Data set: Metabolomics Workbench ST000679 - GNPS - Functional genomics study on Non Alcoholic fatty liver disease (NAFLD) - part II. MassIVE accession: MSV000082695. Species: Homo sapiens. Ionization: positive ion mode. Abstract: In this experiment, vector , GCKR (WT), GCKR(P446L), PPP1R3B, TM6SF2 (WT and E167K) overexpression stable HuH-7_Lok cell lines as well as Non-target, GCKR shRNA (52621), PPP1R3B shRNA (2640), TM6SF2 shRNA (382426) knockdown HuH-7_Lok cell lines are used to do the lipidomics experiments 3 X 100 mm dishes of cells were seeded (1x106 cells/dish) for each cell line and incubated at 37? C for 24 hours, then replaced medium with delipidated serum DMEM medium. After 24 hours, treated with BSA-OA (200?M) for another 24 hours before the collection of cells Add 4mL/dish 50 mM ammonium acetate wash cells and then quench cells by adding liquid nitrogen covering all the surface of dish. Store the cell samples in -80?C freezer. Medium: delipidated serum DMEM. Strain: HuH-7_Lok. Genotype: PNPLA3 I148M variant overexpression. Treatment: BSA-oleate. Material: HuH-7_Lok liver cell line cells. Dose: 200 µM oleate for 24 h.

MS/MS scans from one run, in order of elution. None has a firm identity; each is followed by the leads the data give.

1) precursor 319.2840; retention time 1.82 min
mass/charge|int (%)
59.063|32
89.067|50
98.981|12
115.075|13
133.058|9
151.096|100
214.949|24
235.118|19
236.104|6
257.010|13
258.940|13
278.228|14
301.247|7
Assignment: Ion formula C18H39O4+; adduct and structure open. This ion alone may not settle the call.

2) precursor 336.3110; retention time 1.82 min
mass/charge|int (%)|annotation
89.060|21|
133.085|8|
151.096|100|C6H15O4+
319.284|42|C18H39O4+ (loss of NH3)
336.311|37|precursor
Assignment: Likely Triethylene Glycol Monododecyl Ether, CCCCCCCCCCCCOCCOCCOCCO or a close isomer (C18H38O4, [M+NH4]+). Likely class: Organooxygen compounds. Estimated probability 0.70.
Ranked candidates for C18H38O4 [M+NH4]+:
- Triethylene Glycol Monododecyl Ether, CCCCCCCCCCCCOCCOCCOCCO 0.70
- 2-[2-[2-(10-methylundecoxy)ethoxy]ethoxy]ethanol, CC(C)CCCCCCCCCOCCOCCOCCO 0.06
- 2-[2-[2-(3-methylundecoxy)ethoxy]ethoxy]ethanol, CCCCCCCCC(C)CCOCCOCCOCCO 0.05
- 2-[2-[2-(9-methylundecoxy)ethoxy]ethoxy]ethanol, CCC(C)CCCCCCCCOCCOCCOCCO 0.04
- 2-[2-[2-(5-methylundecoxy)ethoxy]ethoxy]ethanol, CCCCCCC(C)CCCCOCCOCCOCCO 0.03
- none of these 0.12

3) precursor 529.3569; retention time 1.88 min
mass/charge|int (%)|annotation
122.072|31|C6H8N3+
126.038|2|C6H8NS+
408.293|35|C24H42NO2S+
529.357|100|precursor
Assignment: Likely formula C30H49N4O2S ([M]+, ion C30H49N4O2S+). Estimated probability 0.88.
Ranked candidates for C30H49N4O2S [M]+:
- CCCCCCCCC=CCCCCCCCC(=O)OCCc1sc[n+](Cc2cnc(C)nc2N)c1C (in silico) 0.14
- none of these 0.86

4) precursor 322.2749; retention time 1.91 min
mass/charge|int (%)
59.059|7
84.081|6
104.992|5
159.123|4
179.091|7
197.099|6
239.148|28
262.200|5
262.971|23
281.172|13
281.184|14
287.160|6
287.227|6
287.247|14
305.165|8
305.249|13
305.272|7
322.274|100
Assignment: Tentative composition C20H36NO2+.

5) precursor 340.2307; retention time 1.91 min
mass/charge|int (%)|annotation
69.072|2|
76.022|3|C2H6NS+
81.071|14|C6H9+
93.068|2|
95.085|8|C7H11+
109.101|2|C8H13+
119.016|3|C4H7O2S+
121.100|9|C9H13+
135.114|5|
136.042|16|C4H10NO2S+ (*SCC(N)C(=O)OC)
137.130|3|
149.132|9|C11H17+
163.149|3|
205.195|7|C15H25+ (*CC=C(C)CCC=C(C)CCC=C(C)C)
239.134|3|C13H21NOS+•
253.163|3|C15H25OS+ (loss of C4H9NO)
305.242|3|
340.230|100|precursor
Assignment: Likely S-[(2E,6E)-farnesyl]-cysteine methyl ester, COC(=O)C(N)CSCC=C(C)CCC=C(C)CCC=C(C)C (C19H33NO2S, [M+H]+). Estimated probability 0.74.
Ranked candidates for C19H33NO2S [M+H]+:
- S-[(2E,6E)-farnesyl]-cysteine methyl ester, COC(=O)C(N)CSCC=C(C)CCC=C(C)CCC=C(C)C 0.74
- none of these 0.26

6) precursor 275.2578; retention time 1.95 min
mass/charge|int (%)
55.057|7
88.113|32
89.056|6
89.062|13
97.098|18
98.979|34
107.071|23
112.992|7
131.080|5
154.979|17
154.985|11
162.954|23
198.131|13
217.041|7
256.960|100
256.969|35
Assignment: Tentative composition C16H35O3+. This spectrum alone may not be enough to confirm it.

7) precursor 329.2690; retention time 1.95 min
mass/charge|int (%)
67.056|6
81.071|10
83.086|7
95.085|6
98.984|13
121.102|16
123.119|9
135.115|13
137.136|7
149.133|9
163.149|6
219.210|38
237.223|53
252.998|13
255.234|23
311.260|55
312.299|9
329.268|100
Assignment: Tentative composition C19H37O4+. This scan alone may not settle the call.

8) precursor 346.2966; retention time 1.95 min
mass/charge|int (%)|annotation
81.071|5|
83.088|4|
95.087|5|
98.985|5|
121.102|10|
123.118|5|C9H15+
135.117|10|C10H15+
149.133|6|C11H17+
219.210|27|C16H27+
237.222|65|C16H29O+
255.231|12|C16H31O2+ (loss of C3H9NO2)
311.258|87|C19H35O3+ (loss of H2O + NH3)
329.007|9|
329.268|100|C19H37O4+ (loss of NH3)
346.296|21|precursor
Assignment: Likely formula C19H36O4 ([M+NH4]+, ion C19H40NO4+). Estimated probability 0.98.

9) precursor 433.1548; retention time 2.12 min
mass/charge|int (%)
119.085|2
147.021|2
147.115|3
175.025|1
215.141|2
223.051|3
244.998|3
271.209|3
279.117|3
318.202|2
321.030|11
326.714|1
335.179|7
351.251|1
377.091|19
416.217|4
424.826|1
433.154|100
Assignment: Losses from the precursor: C4H8 to 377.091, H3PO4 to 335.179. Low-mass fragments fit 119.085 C9H11+.

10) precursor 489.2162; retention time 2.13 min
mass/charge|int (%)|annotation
147.019|13|
241.062|4|C11H14O4P+
321.029|37|C11H15O7P2+
377.091|100|C15H23O7P2+
433.153|50|C19H31O7P2+ (loss of C4H8)
489.217|77|precursor
Assignment: Tentative composition C23H39O7P2+. This ion alone may not settle the call. Estimated probability 0.79.

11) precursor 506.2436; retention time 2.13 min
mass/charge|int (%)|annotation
147.019|6|
321.028|31|C11H15O7P2+
377.091|90|C15H23O7P2+
433.153|61|C19H31O7P2+ (loss of C4H11N)
489.216|100|C23H39O7P2+ (loss of NH3)
506.243|29|precursor
Assignment: Likely formula C23H38O7P2 ([M+NH4]+, ion C23H42NO7P2+). Estimated probability 0.81.
Ranked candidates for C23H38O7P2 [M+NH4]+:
- CC(C)(C)c1cc(C(C)(C)C)c(OP2OCC3(CO2)COP(=O)(O)OC3)c(C(C)(C)C)c1 (in silico) 0.18
- none of these 0.82

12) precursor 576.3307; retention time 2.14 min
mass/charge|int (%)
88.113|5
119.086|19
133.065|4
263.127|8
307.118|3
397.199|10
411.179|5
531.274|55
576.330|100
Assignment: Tentative formulas, best first: C28H51NO9P+ (score 0.31, explains 90%); C35H46NO6+ (score 0.18, explains 87%). Losses from the precursor: C2H7N to 531.274. Low-mass fragments fit 119.086 C9H11+.

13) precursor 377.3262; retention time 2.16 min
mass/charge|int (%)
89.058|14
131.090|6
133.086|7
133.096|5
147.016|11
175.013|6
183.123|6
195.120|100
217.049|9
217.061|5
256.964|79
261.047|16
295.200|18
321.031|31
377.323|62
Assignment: Tentative composition C21H45O5+. This scan alone may not settle the call.

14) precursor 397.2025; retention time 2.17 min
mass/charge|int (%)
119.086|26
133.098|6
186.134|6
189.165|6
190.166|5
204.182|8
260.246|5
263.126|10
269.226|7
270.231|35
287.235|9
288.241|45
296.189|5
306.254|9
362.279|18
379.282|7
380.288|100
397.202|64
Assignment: Tentative composition C24H29O5+. This scan alone may not settle the call. Much of the strong signal is not assigned to this ion.

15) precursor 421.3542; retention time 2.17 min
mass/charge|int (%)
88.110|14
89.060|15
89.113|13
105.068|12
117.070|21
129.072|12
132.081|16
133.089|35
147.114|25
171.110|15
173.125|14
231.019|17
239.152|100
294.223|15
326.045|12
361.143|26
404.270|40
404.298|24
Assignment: Low-mass fragments fit 132.081 C9H10N+, 117.070 C9H9+, 89.060 C4H9O2+. Commonly read as 89.060 (polyethylene glycol unit), though other structures fit.
